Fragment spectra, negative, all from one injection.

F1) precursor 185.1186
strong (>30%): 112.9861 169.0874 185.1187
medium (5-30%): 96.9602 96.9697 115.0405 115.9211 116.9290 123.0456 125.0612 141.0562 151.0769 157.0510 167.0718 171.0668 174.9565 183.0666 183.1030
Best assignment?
Tentative composition C10H17O3-.

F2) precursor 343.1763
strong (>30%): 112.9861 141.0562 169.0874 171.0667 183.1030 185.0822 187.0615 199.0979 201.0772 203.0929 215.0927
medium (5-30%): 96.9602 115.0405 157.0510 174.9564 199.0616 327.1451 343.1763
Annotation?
Tentative composition C17H27O7-. Estimated probability 0.81.
Peak formulas, by exact mass: m/z 115.0405 C5H7O3-; m/z 141.0562 C7H9O3-; m/z 157.0510 C7H9O4-; m/z 169.0874 C9H13O3-; m/z 171.0667 C8H11O4-; m/z 183.1030 C10H15O3-; m/z 185.0822 C9H13O4-; m/z 187.0615 C8H11O5-; m/z 199.0616 C9H11O5-; m/z 199.0979 C10H15O4-; m/z 201.0772 C9H13O5-; m/z 203.0929 C9H15O5-; m/z 215.0927 C10H15O5-; m/z 327.1451 C16H23O7-; m/z 343.1763 C17H27O7- precursor
Ranked candidates for C17H28O7 [M-H]-: Monic acid A, CC(=CC(=O)O)CC1OCC(CC2OC2C(C)C(C)O)C(O)C1O, p=29%; CC(=CC(=O)O)CC1OCC(C2OC2CC(C)C(C)O)C(O)C1O, p=3%; not listed, p=68%

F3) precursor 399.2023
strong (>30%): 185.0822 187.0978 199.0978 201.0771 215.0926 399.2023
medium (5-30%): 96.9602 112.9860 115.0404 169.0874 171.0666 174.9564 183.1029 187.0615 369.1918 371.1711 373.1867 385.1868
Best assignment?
Tentative composition C20H31O8-. A better scan would help confirm this. Estimated probability 0.71.
Peak formulas, by exact mass: m/z 115.0404 C5H7O3-; m/z 169.0874 C9H13O3-; m/z 171.0666 C8H11O4-; m/z 183.1029 C10H15O3-; m/z 185.0822 C9H13O4-; m/z 187.0615 C8H11O5-; m/z 187.0978 C9H15O4-; m/z 199.0978 C10H15O4-; m/z 201.0771 C9H13O5-; m/z 215.0926 C10H15O5-; m/z 369.1918 C19H29O7-; m/z 371.1711 C18H27O8-; m/z 373.1867 C18H29O8-; m/z 385.1868 C19H29O8-; m/z 399.2023 C20H31O8- precursor

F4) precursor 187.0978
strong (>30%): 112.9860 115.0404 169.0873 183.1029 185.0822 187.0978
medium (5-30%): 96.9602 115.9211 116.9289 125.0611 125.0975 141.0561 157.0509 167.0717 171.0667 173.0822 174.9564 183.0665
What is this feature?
Tentative composition C9H15O4-.

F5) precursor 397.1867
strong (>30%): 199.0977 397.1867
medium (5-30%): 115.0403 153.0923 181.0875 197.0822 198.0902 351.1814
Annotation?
Tentative composition C20H29O8-. Estimated probability 0.85.
Peak formulas, by exact mass: m/z 115.0403 C5H7O3-; m/z 153.0923 C9H13O2-; m/z 181.0875 C10H13O3-; m/z 197.0822 C10H13O4-; m/z 198.0902 C10H14O4-•; m/z 199.0977 C10H15O4-; m/z 351.1814 C19H27O6-; m/z 397.1867 C20H29O8- precursor

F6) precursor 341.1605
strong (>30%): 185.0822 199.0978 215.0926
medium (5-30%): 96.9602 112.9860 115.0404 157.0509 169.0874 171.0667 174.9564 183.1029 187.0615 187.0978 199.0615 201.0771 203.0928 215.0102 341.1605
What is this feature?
Tentative composition C17H25O7-. Estimated probability 0.84.
Peak formulas, by exact mass: m/z 115.0404 C5H7O3-; m/z 157.0509 C7H9O4-; m/z 169.0874 C9H13O3-; m/z 171.0667 C8H11O4-; m/z 183.1029 C10H15O3-; m/z 185.0822 C9H13O4-; m/z 187.0615 C8H11O5-; m/z 187.0978 C9H15O4-; m/z 199.0615 C9H11O5-; m/z 199.0978 C10H15O4-; m/z 201.0771 C9H13O5-; m/z 203.0928 C9H15O5-; m/z 215.0926 C10H15O5-; m/z 341.1605 C17H25O7- precursor

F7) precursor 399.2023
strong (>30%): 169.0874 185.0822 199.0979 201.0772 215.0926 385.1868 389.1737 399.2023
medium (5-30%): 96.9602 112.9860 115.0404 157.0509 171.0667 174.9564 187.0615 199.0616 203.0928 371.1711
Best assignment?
Composition C20H31O8-; not identified further. A better scan would help confirm this. Estimated probability 0.94.
Peak formulas, by exact mass: m/z 115.0404 C5H7O3-; m/z 157.0509 C7H9O4-; m/z 169.0874 C9H13O3-; m/z 171.0667 C8H11O4-; m/z 185.0822 C9H13O4-; m/z 187.0615 C8H11O5-; m/z 199.0616 C9H11O5-; m/z 199.0979 C10H15O4-; m/z 201.0772 C9H13O5-; m/z 203.0928 C9H15O5-; m/z 215.0926 C10H15O5-; m/z 371.1711 C18H27O8-; m/z 385.1868 C19H29O8-; m/z 399.2023 C20H31O8- precursor

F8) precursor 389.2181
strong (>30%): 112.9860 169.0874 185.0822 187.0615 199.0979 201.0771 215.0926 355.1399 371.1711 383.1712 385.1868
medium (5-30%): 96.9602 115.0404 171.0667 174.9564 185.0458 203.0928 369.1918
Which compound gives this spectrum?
Tentative composition C19H33O8-. Estimated probability 0.79.
Peak formulas, by exact mass: m/z 115.0404 C5H7O3-; m/z 169.0874 C9H13O3-; m/z 171.0667 C8H11O4-; m/z 185.0458 C8H9O5-; m/z 185.0822 C9H13O4-; m/z 187.0615 C8H11O5-; m/z 199.0979 C10H15O4-; m/z 201.0771 C9H13O5-; m/z 203.0928 C9H15O5-; m/z 215.0926 C10H15O5-

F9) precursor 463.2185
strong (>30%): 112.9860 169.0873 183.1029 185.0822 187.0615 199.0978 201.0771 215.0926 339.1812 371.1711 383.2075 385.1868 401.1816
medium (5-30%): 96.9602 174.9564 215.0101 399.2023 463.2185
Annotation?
Tentative composition C21H35O11-. Estimated probability 0.80.
Peak formulas, by exact mass: m/z 169.0873 C9H13O3-; m/z 183.1029 C10H15O3-; m/z 185.0822 C9H13O4-; m/z 187.0615 C8H11O5-; m/z 199.0978 C10H15O4-; m/z 201.0771 C9H13O5-; m/z 215.0926 C10H15O5-; m/z 339.1812 C18H27O6-; m/z 371.1711 C18H27O8-; m/z 383.2075 C20H31O7-; m/z 385.1868 C19H29O8-; m/z 399.2023 C20H31O8-; m/z 401.1816 C19H29O9-; m/z 463.2185 C21H35O11- precursor

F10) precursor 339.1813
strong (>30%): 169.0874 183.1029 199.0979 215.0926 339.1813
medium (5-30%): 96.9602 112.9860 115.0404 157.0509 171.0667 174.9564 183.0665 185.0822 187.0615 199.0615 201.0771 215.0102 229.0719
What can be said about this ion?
Tentative composition C18H27O6-. Estimated probability 0.72.
Peak formulas, by exact mass: m/z 115.0404 C5H7O3-; m/z 157.0509 C7H9O4-; m/z 169.0874 C9H13O3-; m/z 171.0667 C8H11O4-; m/z 183.0665 C9H11O4-; m/z 183.1029 C10H15O3-; m/z 185.0822 C9H13O4-; m/z 187.0615 C8H11O5-; m/z 199.0615 C9H11O5-; m/z 199.0979 C10H15O4-; m/z 201.0771 C9H13O5-; m/z 215.0926 C10H15O5-; m/z 229.0719 C10H13O6-; m/z 339.1813 C18H27O6- precursor

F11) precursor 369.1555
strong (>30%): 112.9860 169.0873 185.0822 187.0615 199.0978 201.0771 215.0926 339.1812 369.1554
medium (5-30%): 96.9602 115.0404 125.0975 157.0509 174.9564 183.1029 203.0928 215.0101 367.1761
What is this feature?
Tentative composition C18H25O8-. This ion alone may not settle the call. Estimated probability 0.61.
Peak formulas, by exact mass: m/z 115.0404 C5H7O3-; m/z 125.0975 C8H13O-; m/z 157.0509 C7H9O4-; m/z 169.0873 C9H13O3-; m/z 183.1029 C10H15O3-; m/z 185.0822 C9H13O4-; m/z 187.0615 C8H11O5-; m/z 199.0978 C10H15O4-; m/z 201.0771 C9H13O5-; m/z 203.0928 C9H15O5-; m/z 215.0926 C10H15O5-; m/z 369.1554 C18H25O8- precursor

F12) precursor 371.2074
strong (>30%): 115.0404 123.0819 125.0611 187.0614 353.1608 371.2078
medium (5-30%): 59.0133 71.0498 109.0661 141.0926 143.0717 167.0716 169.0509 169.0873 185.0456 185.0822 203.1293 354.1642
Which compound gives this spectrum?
Tentative composition C19H31O7-. Estimated probability 0.79.
Peak formulas, by exact mass: m/z 59.0133 C2H3O2-; m/z 71.0498 C4H7O-; m/z 109.0661 C7H9O-; m/z 115.0404 C5H7O3-; m/z 123.0819 C8H11O-; m/z 141.0926 C8H13O2-; m/z 143.0717 C7H11O3-; m/z 167.0716 C9H11O3-; m/z 169.0509 C8H9O4-; m/z 169.0873 C9H13O3-; m/z 185.0456 C8H9O5-; m/z 185.0822 C9H13O4-; m/z 187.0614 C8H11O5-; m/z 203.1293 C10H19O4-; m/z 371.2078 C19H31O7- precursor

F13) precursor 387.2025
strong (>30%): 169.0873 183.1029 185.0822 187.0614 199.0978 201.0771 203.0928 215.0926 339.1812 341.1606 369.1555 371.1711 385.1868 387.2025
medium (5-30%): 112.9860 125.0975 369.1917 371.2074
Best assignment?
Tentative composition C19H31O8-. Estimated probability 0.59.
Peak formulas, by exact mass: m/z 125.0975 C8H13O-; m/z 169.0873 C9H13O3-; m/z 183.1029 C10H15O3-; m/z 185.0822 C9H13O4-; m/z 187.0614 C8H11O5-; m/z 199.0978 C10H15O4-; m/z 201.0771 C9H13O5-; m/z 203.0928 C9H15O5-; m/z 215.0926 C10H15O5-; m/z 339.1812 C18H27O6-; m/z 341.1606 C17H25O7-; m/z 369.1917 C19H29O7-; m/z 371.1711 C18H27O8-; m/z 387.2025 C19H31O8- precursor

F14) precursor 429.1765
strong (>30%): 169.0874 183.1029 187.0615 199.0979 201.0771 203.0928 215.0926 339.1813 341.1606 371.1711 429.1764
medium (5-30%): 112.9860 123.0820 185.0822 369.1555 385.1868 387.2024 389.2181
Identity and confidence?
Tentative composition C20H29O10-. Estimated probability 0.81.
Peak formulas, by exact mass: m/z 123.0820 C8H11O-; m/z 169.0874 C9H13O3-; m/z 183.1029 C10H15O3-; m/z 185.0822 C9H13O4-; m/z 187.0615 C8H11O5-; m/z 199.0979 C10H15O4-; m/z 201.0771 C9H13O5-; m/z 203.0928 C9H15O5-; m/z 215.0926 C10H15O5-; m/z 339.1813 C18H27O6-; m/z 341.1606 C17H25O7-; m/z 369.1555 C18H25O8-; m/z 371.1711 C18H27O8-; m/z 385.1868 C19H29O8-; m/z 429.1764 C20H29O10- precursor

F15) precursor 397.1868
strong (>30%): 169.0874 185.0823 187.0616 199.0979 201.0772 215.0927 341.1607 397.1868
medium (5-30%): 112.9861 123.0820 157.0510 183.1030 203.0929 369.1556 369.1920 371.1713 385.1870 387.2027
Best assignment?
Tentative composition C20H29O8-. A better scan would help confirm this. Estimated probability 0.84.
Peak formulas, by exact mass: m/z 123.0820 C8H11O-; m/z 157.0510 C7H9O4-; m/z 169.0874 C9H13O3-; m/z 183.1030 C10H15O3-; m/z 185.0823 C9H13O4-; m/z 187.0616 C8H11O5-; m/z 199.0979 C10H15O4-; m/z 201.0772 C9H13O5-; m/z 203.0929 C9H15O5-; m/z 215.0927 C10H15O5-; m/z 341.1607 C17H25O7-; m/z 369.1556 C18H25O8-; m/z 369.1920 C19H29O7-; m/z 371.1713 C18H27O8-; m/z 397.1868 C20H29O8- precursor

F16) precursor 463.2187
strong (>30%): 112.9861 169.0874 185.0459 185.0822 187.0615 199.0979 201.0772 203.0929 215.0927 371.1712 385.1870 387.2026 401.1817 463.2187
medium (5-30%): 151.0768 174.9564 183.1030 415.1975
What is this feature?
Tentative composition C21H35O11-. Estimated probability 0.80.
Peak formulas, by exact mass: m/z 151.0768 C9H11O2-; m/z 169.0874 C9H13O3-; m/z 183.1030 C10H15O3-; m/z 185.0459 C8H9O5-; m/z 185.0822 C9H13O4-; m/z 187.0615 C8H11O5-; m/z 199.0979 C10H15O4-; m/z 201.0772 C9H13O5-; m/z 203.0929 C9H15O5-; m/z 215.0927 C10H15O5-; m/z 371.1712 C18H27O8-; m/z 385.1870 C19H29O8-; m/z 387.2026 C19H31O8-; m/z 401.1817 C19H29O9-; m/z 415.1975 C20H31O9-; m/z 463.2187 C21H35O11- precursor

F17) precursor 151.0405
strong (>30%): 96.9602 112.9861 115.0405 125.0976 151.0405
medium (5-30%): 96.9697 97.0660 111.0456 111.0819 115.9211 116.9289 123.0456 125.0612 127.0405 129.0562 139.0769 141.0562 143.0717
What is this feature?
Tentative composition C8H7O3-. Much of the strong signal is not assigned to this ion.

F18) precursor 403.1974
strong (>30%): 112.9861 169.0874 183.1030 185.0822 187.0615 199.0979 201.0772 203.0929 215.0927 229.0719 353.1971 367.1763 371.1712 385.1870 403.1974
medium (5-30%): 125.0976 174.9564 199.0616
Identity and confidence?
Tentative composition C19H31O9-. Estimated probability 0.57.
Peak formulas, by exact mass: m/z 125.0976 C8H13O-; m/z 169.0874 C9H13O3-; m/z 183.1030 C10H15O3-; m/z 185.0822 C9H13O4-; m/z 187.0615 C8H11O5-; m/z 199.0616 C9H11O5-; m/z 199.0979 C10H15O4-; m/z 201.0772 C9H13O5-; m/z 203.0929 C9H15O5-; m/z 215.0927 C10H15O5-; m/z 229.0719 C10H13O6-; m/z 367.1763 C19H27O7-; m/z 371.1712 C18H27O8-; m/z 385.1870 C19H29O8-; m/z 403.1974 C19H31O9- precursor

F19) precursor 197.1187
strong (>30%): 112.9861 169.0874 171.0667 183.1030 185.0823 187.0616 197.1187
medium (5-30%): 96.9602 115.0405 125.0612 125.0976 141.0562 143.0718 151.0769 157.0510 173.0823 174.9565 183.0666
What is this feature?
Tentative composition C11H17O3-.

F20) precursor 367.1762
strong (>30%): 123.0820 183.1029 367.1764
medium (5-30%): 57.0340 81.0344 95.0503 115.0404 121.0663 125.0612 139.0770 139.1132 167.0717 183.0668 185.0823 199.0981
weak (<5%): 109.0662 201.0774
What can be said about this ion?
Likely formula C19H28O7 ([M-H]-, ion C19H27O7-). Estimated probability 0.80.
Peak formulas, by exact mass: m/z 57.0340 C3H5O-; m/z 81.0344 C5H5O-; m/z 95.0503 C6H7O-; m/z 115.0404 C5H7O3-; m/z 121.0663 C8H9O-; m/z 123.0820 C8H11O-; m/z 139.0770 C8H11O2-; m/z 139.1132 C9H15O-; m/z 167.0717 C9H11O3-; m/z 183.0668 C9H11O4-; m/z 183.1029 C10H15O3-; m/z 185.0823 C9H13O4-; m/z 199.0981 C10H15O4-; m/z 367.1764 C19H27O7- precursor

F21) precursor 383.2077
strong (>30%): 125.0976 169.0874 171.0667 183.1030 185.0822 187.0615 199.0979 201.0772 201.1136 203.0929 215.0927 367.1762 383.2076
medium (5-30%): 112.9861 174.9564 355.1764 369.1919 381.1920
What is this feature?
Tentative composition C20H31O7-. Estimated probability 0.59.
Peak formulas, by exact mass: m/z 125.0976 C8H13O-; m/z 169.0874 C9H13O3-; m/z 171.0667 C8H11O4-; m/z 183.1030 C10H15O3-; m/z 185.0822 C9H13O4-; m/z 187.0615 C8H11O5-; m/z 199.0979 C10H15O4-; m/z 201.0772 C9H13O5-; m/z 201.1136 C10H17O4-; m/z 203.0929 C9H15O5-; m/z 215.0927 C10H15O5-; m/z 355.1764 C18H27O7-; m/z 367.1762 C19H27O7-; m/z 369.1919 C19H29O7-; m/z 383.2076 C20H31O7- precursor

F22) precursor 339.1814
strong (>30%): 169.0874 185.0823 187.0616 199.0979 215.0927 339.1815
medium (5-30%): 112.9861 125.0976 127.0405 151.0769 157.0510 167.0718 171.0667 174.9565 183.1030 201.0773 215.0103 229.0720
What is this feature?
Tentative composition C18H27O6-. Estimated probability 0.72.
Peak formulas, by exact mass: m/z 125.0976 C8H13O-; m/z 127.0405 C6H7O3-; m/z 151.0769 C9H11O2-; m/z 157.0510 C7H9O4-; m/z 167.0718 C9H11O3-; m/z 169.0874 C9H13O3-; m/z 171.0667 C8H11O4-; m/z 183.1030 C10H15O3-; m/z 185.0823 C9H13O4-; m/z 187.0616 C8H11O5-; m/z 199.0979 C10H15O4-; m/z 201.0773 C9H13O5-; m/z 215.0927 C10H15O5-; m/z 229.0720 C10H13O6-; m/z 339.1815 C18H27O6- precursor

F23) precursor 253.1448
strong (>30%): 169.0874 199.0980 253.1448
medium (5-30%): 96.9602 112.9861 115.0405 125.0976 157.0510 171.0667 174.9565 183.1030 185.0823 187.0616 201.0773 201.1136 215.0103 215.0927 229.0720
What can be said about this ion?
Likely formula C14H22O4 ([M-H]-, ion C14H21O4-). A better scan would help confirm this. Estimated probability 0.93.
Peak formulas, by exact mass: m/z 115.0405 C5H7O3-; m/z 125.0976 C8H13O-; m/z 157.0510 C7H9O4-; m/z 169.0874 C9H13O3-; m/z 171.0667 C8H11O4-; m/z 183.1030 C10H15O3-; m/z 185.0823 C9H13O4-; m/z 199.0980 C10H15O4-; m/z 201.1136 C10H17O4-; m/z 253.1448 C14H21O4- precursor

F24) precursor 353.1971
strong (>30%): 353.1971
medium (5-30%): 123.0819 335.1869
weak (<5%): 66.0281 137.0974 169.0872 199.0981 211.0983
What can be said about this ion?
Tentative composition C19H29O6-. Estimated probability 0.65.
Peak formulas, by exact mass: m/z 123.0819 C8H11O-; m/z 137.0974 C9H13O-; m/z 169.0872 C9H13O3-; m/z 199.0981 C10H15O4-; m/z 211.0983 C11H15O4-; m/z 335.1869 C19H27O5-; m/z 353.1971 C19H29O6- precursor

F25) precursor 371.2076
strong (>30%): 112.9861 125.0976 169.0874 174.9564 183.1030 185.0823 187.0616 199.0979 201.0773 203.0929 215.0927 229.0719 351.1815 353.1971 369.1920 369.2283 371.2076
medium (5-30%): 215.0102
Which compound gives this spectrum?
Tentative composition C19H31O7-. A better scan would help confirm this. Estimated probability 0.83.
Peak formulas, by exact mass: m/z 125.0976 C8H13O-; m/z 169.0874 C9H13O3-; m/z 183.1030 C10H15O3-; m/z 185.0823 C9H13O4-; m/z 187.0616 C8H11O5-; m/z 199.0979 C10H15O4-; m/z 201.0773 C9H13O5-; m/z 203.0929 C9H15O5-; m/z 215.0927 C10H15O5-; m/z 229.0719 C10H13O6-; m/z 353.1971 C19H29O6-; m/z 371.2076 C19H31O7- precursor
